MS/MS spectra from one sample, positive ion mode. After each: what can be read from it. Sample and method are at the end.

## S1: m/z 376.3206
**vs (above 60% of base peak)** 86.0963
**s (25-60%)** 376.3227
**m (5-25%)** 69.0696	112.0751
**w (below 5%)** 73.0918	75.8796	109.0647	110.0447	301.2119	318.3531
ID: Ion C24H42NO2+, likely [M+H]+ of C24H41NO2; structure open. Energy setting: 27.5.
Peak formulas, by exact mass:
69.0696 C5H9+
86.0963 C5H12N+
112.0751 C6H10NO+
376.3227 C24H42NO2+ precursor

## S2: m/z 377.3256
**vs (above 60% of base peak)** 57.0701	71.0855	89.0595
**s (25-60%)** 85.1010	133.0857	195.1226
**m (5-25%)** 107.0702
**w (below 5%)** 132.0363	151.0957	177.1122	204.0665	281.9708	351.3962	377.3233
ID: [M+H]+ of C21H44O5; a weak lead is 2-[2-[2-(2-tridecoxyethoxy)ethoxy]ethoxy]ethanol, CCCCCCCCCCCCCOCCOCCOCCOCCO or something close to it. Energy setting: 27.5.
Candidates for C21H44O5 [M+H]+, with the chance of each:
2-[2-[2-(2-tridecoxyethoxy)ethoxy]ethoxy]ethanol, CCCCCCCCCCCCCOCCOCCOCCOCCO, p=58%
not listed, p=42%
Peak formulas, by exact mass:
57.0701 C4H9+
71.0855 C5H11+
85.1010 C6H13+
107.0702 C4H11O3+
151.0957 C6H15O4+
195.1226 C8H19O5+
377.3233 C21H45O5+ precursor

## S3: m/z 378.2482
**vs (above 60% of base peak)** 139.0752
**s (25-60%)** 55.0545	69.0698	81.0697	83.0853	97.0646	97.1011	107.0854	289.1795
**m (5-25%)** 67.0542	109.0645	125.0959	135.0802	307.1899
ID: Best ion formula, uncertain: C18H36NO7+. Energy setting: 27.5.
Peak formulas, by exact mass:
55.0545 C4H7+
67.0542 C5H7+
69.0698 C5H9+
81.0697 C6H9+
83.0853 C6H11+
97.0646 C6H9O+
97.1011 C7H13+
107.0854 C8H11+
109.0645 C7H9O+
125.0959 C8H13O+
135.0802 C9H11O+
139.0752 C8H11O2+
289.1795 C18H25O3+ loss of H11NO4
307.1899 C18H27O4+ loss of H9NO3

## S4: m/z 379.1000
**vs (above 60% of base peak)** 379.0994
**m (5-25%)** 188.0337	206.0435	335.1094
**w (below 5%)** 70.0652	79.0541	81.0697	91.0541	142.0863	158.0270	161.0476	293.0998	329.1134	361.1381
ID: Neutral losses: CO2 to 335.1094, C3H2O3 to 293.0998. By mass alone: 142.0863 C7H12NO2+, 91.0541 C7H7+, 81.0697 C6H9+, 79.0541 C6H7+, 70.0652 C4H8N+. Commonly read as 91.0541 (benzyl or tropylium), though other structures fit. Energy setting: 27.5.

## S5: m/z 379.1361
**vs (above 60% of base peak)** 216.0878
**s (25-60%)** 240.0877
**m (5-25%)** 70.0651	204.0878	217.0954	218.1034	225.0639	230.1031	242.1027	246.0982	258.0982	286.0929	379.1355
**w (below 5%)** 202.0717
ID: Ion C15H19N6O6+, likely [M+H]+ of C15H18N6O6; structure open. Energy setting: 27.5.
Candidates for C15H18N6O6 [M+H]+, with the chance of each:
COC(=O)NC(C(=O)O)C(O)Cc1c(C)nc2n(C)c3nc[nH]c3c(=O)n12 (in silico), p=22%
not listed, p=78%
Peak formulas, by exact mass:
70.0651 C4H8N+
204.0878 C9H10N5O+
216.0878 C10H10N5O+
218.1034 C10H12N5O+
230.1031 C11H12N5O+
240.0877 C12H10N5O+
246.0982 C11H12N5O2+
258.0982 C12H12N5O2+
286.0929 C13H12N5O3+ loss of C2H7NO3
379.1355 C15H19N6O6+ precursor

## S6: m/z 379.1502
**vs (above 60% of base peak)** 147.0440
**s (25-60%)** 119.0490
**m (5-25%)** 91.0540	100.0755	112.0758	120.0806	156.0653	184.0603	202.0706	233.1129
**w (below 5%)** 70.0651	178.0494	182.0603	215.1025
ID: Best ion formula, uncertain: C18H23N2O7+. Energy setting: 27.5.
Peak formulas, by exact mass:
70.0651 C4H8N+
91.0540 C7H7+
100.0755 C5H10NO+
112.0758 C6H10NO+
119.0490 C8H7O+
120.0806 C8H10N+
147.0440 C9H7O2+
156.0653 C7H10NO3+
184.0603 C8H10NO4+
202.0706 C8H12NO5+
233.1129 C9H17N2O5+

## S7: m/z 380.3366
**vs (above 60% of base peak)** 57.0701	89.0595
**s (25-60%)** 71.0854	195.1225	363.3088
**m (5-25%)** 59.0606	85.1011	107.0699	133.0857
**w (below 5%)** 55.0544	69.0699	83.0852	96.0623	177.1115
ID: [M+NH4]+ of C20H42O5; probably 3,6,9,12-Tetraoxatetracosan-1-ol, CCCCCCCCCCCCOCCOCCOCCOCCO or a near isomer. Energy setting: 27.5.
Candidates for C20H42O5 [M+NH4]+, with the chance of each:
3,6,9,12-Tetraoxatetracosan-1-ol, CCCCCCCCCCCCOCCOCCOCCOCCO, p=77%
2-[2-[2-[2-(9-methylundecoxy)ethoxy]ethoxy]ethoxy]ethanol, CCC(C)CCCCCCCCOCCOCCOCCOCCO, p=3%
2-[2-[2-[2-(10-methylundecoxy)ethoxy]ethoxy]ethoxy]ethanol, CC(C)CCCCCCCCCOCCOCCOCCOCCO, p=3%
not listed, p=17%
Peak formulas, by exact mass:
57.0701 C4H9+
71.0854 C5H11+
85.1011 C6H13+
107.0699 C4H11O3+
195.1225 C8H19O5+
363.3088 C20H43O5+ loss of NH3

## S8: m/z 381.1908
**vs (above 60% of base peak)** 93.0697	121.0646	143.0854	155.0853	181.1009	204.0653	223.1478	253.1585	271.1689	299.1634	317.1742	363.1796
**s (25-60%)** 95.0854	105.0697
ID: Neutral losses: H2O to 363.1796, CH2O2 + H2O to 317.1742. By mass alone: 155.0853 C12H11+, 143.0854 C11H11+, 121.0646 C8H9O+, 105.0697 C8H9+, 95.0854 C7H11+, 93.0697 C7H9+. Energy setting: 27.5.

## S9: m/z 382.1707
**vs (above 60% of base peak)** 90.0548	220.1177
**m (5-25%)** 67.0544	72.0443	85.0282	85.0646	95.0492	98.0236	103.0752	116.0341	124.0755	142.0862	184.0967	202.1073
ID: [M+H]+ of C15H27NO10; a weak lead is CC(C)(COC1OC(CO)C(O)C(O)C1O)C(O)C(=O)NCCC(=O)O or something close to it. Energy setting: 27.5.
Candidates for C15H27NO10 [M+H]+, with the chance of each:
CC(C)(COC1OC(CO)C(O)C(O)C1O)C(O)C(=O)NCCC(=O)O, p=22%
not listed, p=78%
Peak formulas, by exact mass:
67.0544 C5H7+
72.0443 C3H6NO+
85.0282 C4H5O2+
85.0646 C5H9O+
90.0548 C3H8NO2+
95.0492 C6H7O+
98.0236 C4H4NO2+
103.0752 C5H11O2+
116.0341 C4H6NO3+
124.0755 C7H10NO+
142.0862 C7H12NO2+
184.0967 C9H14NO3+
202.1073 C9H16NO4+
220.1177 C9H18NO5+

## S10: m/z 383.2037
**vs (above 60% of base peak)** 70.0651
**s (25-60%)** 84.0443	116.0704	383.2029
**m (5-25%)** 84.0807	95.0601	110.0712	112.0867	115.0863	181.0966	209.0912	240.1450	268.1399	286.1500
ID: Ion C16H27N6O5+, likely [M+H]+ of C16H26N6O5; structure open. Energy setting: 27.5.
Candidates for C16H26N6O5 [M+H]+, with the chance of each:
N=C(N)NCCCC(NC(=O)C1CCC(=O)N1)C(=O)N1CCCC1C(=O)O (in silico), p=15%
not listed, p=85%
Peak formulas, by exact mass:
70.0651 C4H8N+
84.0443 C4H6NO+
84.0807 C5H10N+
95.0601 C5H7N2+
110.0712 C5H8N3+
112.0867 C5H10N3+
115.0863 C5H11N2O+
116.0704 C5H10NO2+
181.0966 C9H13N2O2+
209.0912 C10H13N2O3+
240.1450 C10H18N5O2+
268.1399 C11H18N5O3+
286.1500 C11H20N5O4+ loss of C5H7NO
383.2029 C16H27N6O5+ precursor

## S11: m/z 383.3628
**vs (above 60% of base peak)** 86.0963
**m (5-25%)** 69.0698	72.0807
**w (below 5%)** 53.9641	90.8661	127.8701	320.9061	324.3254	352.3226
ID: Ion C23H47N2O2+, likely [M+H]+ of C23H46N2O2; structure open. Energy setting: 27.5.
Peak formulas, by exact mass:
69.0698 C5H9+
72.0807 C4H10N+
86.0963 C5H12N+

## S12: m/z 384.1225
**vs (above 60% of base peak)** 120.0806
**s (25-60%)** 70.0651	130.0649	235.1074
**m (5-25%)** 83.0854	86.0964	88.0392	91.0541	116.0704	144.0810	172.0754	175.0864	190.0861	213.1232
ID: Best ion formula, uncertain: C16H22N3O6S+. Energy setting: 27.5.
Candidates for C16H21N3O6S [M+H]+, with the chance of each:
Phe-Asp-Cys, NC(Cc1ccccc1)C(=O)NC(CC(=O)O)C(=O)NC(CS)C(=O)O, p=21%
Asp-Phe-Cys, NC(CC(=O)O)C(=O)NC(Cc1ccccc1)C(=O)NC(CS)C(=O)O, p=18%
not listed, p=61%
Peak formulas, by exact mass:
70.0651 C4H8N+
83.0854 C6H11+
86.0964 C5H12N+
88.0392 C3H6NO2+
91.0541 C7H7+
116.0704 C5H10NO2+
120.0806 C8H10N+
130.0649 C9H8N+
144.0810 C10H10N+
172.0754 C11H10NO+
175.0864 C10H11N2O+
190.0861 C11H12NO2+
213.1232 C10H17N2O3+
235.1074 C12H15N2O3+

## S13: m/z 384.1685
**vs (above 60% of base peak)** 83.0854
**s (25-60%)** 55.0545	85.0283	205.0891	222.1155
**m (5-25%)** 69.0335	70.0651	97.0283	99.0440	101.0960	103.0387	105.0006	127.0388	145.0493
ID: Ion C15H30NO8S+, likely [M+H]+ of C15H29NO8S; structure open. Energy setting: 27.5.
Candidates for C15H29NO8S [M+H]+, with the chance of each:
NC(CSCCCCCCOC1OC(CO)C(O)C(O)C1O)C(=O)O (in silico), p=18%
not listed, p=82%
Peak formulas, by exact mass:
55.0545 C4H7+
69.0335 C4H5O+
70.0651 C4H8N+
83.0854 C6H11+
85.0283 C4H5O2+
97.0283 C5H5O2+
99.0440 C5H7O2+
101.0960 C6H13O+
103.0387 C4H7O3+
105.0006 C3H5O2S+
127.0388 C6H7O3+
145.0493 C6H9O4+
205.0891 C9H17O3S+
222.1155 C9H20NO3S+

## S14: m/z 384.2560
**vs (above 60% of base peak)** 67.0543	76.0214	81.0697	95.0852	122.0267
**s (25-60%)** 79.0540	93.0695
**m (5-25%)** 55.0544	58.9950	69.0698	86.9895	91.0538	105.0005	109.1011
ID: Ion C21H38NO3S+, likely [M+H]+ of C21H37NO3S; structure open. Energy setting: 27.5.
Peak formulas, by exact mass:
55.0544 C4H7+
58.9950 C2H3S+
67.0543 C5H7+
69.0698 C5H9+
76.0214 C2H6NS+
79.0540 C6H7+
81.0697 C6H9+
86.9895 C3H3OS+
91.0538 C7H7+
93.0695 C7H9+
95.0852 C7H11+
105.0005 C3H5O2S+
109.1011 C8H13+
122.0267 C3H8NO2S+

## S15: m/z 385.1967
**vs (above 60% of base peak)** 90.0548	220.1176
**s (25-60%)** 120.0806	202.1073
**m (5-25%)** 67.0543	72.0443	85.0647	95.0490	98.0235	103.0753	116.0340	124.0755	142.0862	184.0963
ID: Best ion formula, uncertain: C18H29N2O7+. Energy setting: 27.5.
Peak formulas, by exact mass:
67.0543 C5H7+
72.0443 C3H6NO+
85.0647 C5H9O+
90.0548 C3H8NO2+
95.0490 C6H7O+
98.0235 C4H4NO2+
103.0753 C5H11O2+
116.0340 C4H6NO3+
120.0806 C8H10N+
124.0755 C7H10NO+
142.0862 C7H12NO2+
184.0963 C9H14NO3+
202.1073 C9H16NO4+
220.1176 C9H18NO5+

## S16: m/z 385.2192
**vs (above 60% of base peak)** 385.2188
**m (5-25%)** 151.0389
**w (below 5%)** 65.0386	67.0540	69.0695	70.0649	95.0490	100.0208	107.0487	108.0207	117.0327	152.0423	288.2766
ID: Candidate ion formulas, none certain: C18H34NaO7+ 0.49. Energy setting: 27.5.

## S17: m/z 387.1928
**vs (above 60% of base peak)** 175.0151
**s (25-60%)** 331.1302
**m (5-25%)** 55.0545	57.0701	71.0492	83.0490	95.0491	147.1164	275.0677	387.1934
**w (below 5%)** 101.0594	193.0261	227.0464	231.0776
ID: Best ion formula, uncertain: C21H27N2O5+. Energy setting: 27.5.

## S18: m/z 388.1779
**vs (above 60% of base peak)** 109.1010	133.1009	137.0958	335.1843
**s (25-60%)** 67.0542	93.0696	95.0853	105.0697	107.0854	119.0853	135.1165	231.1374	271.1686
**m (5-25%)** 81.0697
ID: By mass alone: 137.0958 C9H13O+, 135.1165 C10H15+, 133.1009 C10H13+, 119.0853 C9H11+, 109.1010 C8H13+, 107.0854 C8H11+, 105.0697 C8H9+, 95.0853 C7H11+, 93.0696 C7H9+, 81.0697 C6H9+, 67.0542 C5H7+. Energy setting: 27.5.

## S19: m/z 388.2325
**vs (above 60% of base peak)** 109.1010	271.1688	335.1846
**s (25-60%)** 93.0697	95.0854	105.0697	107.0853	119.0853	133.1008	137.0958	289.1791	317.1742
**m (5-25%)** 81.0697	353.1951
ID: Best ion formula, uncertain: C19H34NO7+. Energy setting: 27.5.
Peak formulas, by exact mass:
81.0697 C6H9+
93.0697 C7H9+
95.0854 C7H11+
105.0697 C8H9+
107.0853 C8H11+
109.1010 C8H13+
119.0853 C9H11+
133.1008 C10H13+
137.0958 C9H13O+
271.1688 C18H23O2+
289.1791 C18H25O3+ loss of CH9NO4
317.1742 C19H25O4+ loss of H9NO3
335.1846 C19H27O5+ loss of 2 H2O + NH3
353.1951 C19H29O6+ loss of H2O + NH3

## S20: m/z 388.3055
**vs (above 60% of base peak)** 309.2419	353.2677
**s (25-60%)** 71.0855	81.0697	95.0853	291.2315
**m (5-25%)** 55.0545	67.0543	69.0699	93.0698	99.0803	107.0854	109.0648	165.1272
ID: Ion C21H42NO5+, likely [M+NH4]+ of C21H38O5; structure open. Energy setting: 27.5.
Peak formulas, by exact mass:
55.0545 C4H7+
67.0543 C5H7+
69.0699 C5H9+
71.0855 C5H11+
81.0697 C6H9+
93.0698 C7H9+
95.0853 C7H11+
99.0803 C6H11O+
107.0854 C8H11+
109.0648 C7H9O+
165.1272 C11H17O+
291.2315 C19H31O2+ loss of C2H11NO3
309.2419 C19H33O3+ loss of C2H9NO2
353.2677 C21H37O4+ loss of H2O + NH3

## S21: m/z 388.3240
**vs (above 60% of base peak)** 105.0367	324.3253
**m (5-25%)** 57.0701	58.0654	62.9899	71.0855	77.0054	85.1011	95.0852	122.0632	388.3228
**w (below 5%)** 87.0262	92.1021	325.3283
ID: Candidate ion formulas, none certain: C22H46NO2S+ 0.80. Top candidate: [M+H]+ of C22H45NO2S. Under C22H46NO2S+: fragments: 324.3253 C21H42NO+, 122.0632 C4H12NOS+, 105.0367 C4H9OS+, 95.0852 C7H11+, 85.1011 C6H13+, 77.0054 C2H5OS+, 71.0855 C5H11+, 62.9899 CH3OS+, 58.0654 C3H8N+, 57.0701 C4H9+. Energy setting: 27.5.

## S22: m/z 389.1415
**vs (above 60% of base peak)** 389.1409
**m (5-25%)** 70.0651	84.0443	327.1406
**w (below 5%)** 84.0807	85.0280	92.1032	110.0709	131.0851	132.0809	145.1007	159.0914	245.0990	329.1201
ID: Candidate ion formulas, none certain: C13H21N6O8+ 0.24. Neutral losses: C2H4O2 to 329.1201. By mass alone: 159.0914 C10H11N2+, 145.1007 C11H13+, 132.0809 C9H10N+, 131.0851 C10H11+, 110.0709 C5H8N3+, 85.0280 C4H5O2+, 84.0807 C5H10N+, 84.0443 C4H6NO+, 70.0651 C4H8N+. Commonly read as 159.0914 (tryptophan immonium), 84.0807 (lysine or pipecolate immonium), 84.0443 (glutamate or glutamine fragment), though other structures fit. Energy setting: 27.5.

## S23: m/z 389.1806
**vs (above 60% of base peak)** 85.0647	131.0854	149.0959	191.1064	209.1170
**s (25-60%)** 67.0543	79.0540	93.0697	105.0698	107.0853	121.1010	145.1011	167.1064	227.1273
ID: Neutral losses: C6H10O5 to 227.1273, C6H12O6 to 209.1170. By mass alone: 149.0959 C10H13O+, 145.1011 C11H13+, 131.0854 C10H11+, 121.1010 C9H13+, 107.0853 C8H11+, 105.0698 C8H9+, 93.0697 C7H9+, 85.0647 C5H9O+, 79.0540 C6H7+, 67.0543 C5H7+. Energy setting: 27.5.

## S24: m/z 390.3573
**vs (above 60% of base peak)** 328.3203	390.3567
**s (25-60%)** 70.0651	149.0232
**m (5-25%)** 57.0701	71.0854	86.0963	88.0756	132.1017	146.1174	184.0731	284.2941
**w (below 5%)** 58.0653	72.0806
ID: [M+H]+ of C22H47NO4; probably CCCCCCCCCCCCCCN(CCOCCO)CCOCCO or a near isomer. Energy setting: 27.5.
Candidates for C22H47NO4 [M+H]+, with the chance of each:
CCCCCCCCCCCCCCN(CCOCCO)CCOCCO, p=74%
not listed, p=26%
Peak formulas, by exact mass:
57.0701 C4H9+
58.0653 C3H8N+
70.0651 C4H8N+
71.0854 C5H11+
72.0806 C4H10N+
86.0963 C5H12N+
88.0756 C4H10NO+
132.1017 C6H14NO2+
146.1174 C7H16NO2+
284.2941 C18H38NO+
328.3203 C20H42NO2+ loss of C2H6O2
390.3567 C22H48NO4+ precursor

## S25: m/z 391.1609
**vs (above 60% of base peak)** 132.0441	149.0231	244.1075
**m (5-25%)** 57.0701	70.0651	71.0854	84.0443	111.0552	112.0629	144.0803	167.0336	181.0494	188.0703
**w (below 5%)** 84.0807
ID: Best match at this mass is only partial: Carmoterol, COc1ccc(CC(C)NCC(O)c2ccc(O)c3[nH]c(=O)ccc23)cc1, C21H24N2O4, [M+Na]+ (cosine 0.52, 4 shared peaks). Candidate ion formulas, none certain: C18H23N4O6+ 0.58. Top candidate: [M+H]+ of C18H22N4O6. Under C18H23N4O6+: fragments: 244.1075 C13H14N3O2+, 188.0703 C11H10NO2+, 181.0494 C9H9O4+, 167.0336 C8H7O4+, 149.0231 C8H5O3+, 144.0803 C10H10N+, 132.0441 C8H6NO+, 111.0552 C5H7N2O+, 84.0807 C5H10N+, 84.0443 C4H6NO+, 71.0854 C5H11+, 70.0651 C4H8N+, 57.0701 C4H9+. Energy setting: 27.5.

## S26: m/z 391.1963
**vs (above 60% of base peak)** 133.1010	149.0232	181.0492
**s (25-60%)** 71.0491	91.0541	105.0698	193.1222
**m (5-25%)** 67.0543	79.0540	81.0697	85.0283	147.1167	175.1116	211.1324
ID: Neutral losses: C6H12O6 to 211.1324. By mass alone: 147.1167 C11H15+, 133.1010 C10H13+, 105.0698 C8H9+, 91.0541 C7H7+, 85.0283 C4H5O2+, 81.0697 C6H9+, 79.0540 C6H7+, 71.0491 C4H7O+, 67.0543 C5H7+. Commonly read as 91.0541 (benzyl or tropylium), though other structures fit. Energy setting: 27.5.

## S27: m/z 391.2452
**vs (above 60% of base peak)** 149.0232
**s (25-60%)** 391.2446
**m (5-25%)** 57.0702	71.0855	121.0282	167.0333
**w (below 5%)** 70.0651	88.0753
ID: Candidate ion formulas, none certain: C21H36NaO5+ 0.19. By mass alone: 71.0855 C5H11+, 57.0702 C4H9+. Energy setting: 27.5.

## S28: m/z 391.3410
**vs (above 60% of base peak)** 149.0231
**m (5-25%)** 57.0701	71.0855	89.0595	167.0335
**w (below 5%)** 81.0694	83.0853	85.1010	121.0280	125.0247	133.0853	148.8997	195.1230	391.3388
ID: Best ion formula, uncertain: C22H47O5+. Energy setting: 27.5.

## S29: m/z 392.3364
**vs (above 60% of base peak)** 283.2626
**s (25-60%)** 57.0337	57.0701	71.0854	313.2735	357.2990
**m (5-25%)** 67.0541	69.0697	81.0696	85.1009	95.0853	101.0595	149.0233	150.0266
ID: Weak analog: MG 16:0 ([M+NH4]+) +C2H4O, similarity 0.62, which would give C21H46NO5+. Candidate ion formulas, none certain: C21H46NO5+ 0.79. Top candidate: [M+NH4]+ of C21H42O5. Under C21H46NO5+: main product ions: 357.2990 C21H41O4+, 313.2735 C19H37O3+, 283.2626 C18H35O2+, 101.0595 C5H9O2+, 95.0853 C7H11+, 85.1009 C6H13+, 81.0696 C6H9+, 71.0854 C5H11+, 69.0697 C5H9+, 67.0541 C5H7+, 57.0701 C4H9+, 57.0337 C3H5O+. Neutral losses: H2O + NH3 to 357.2990. Energy setting: 27.5.

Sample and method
Study organism: Glycine max
Acquired on: Q Exactive
Study: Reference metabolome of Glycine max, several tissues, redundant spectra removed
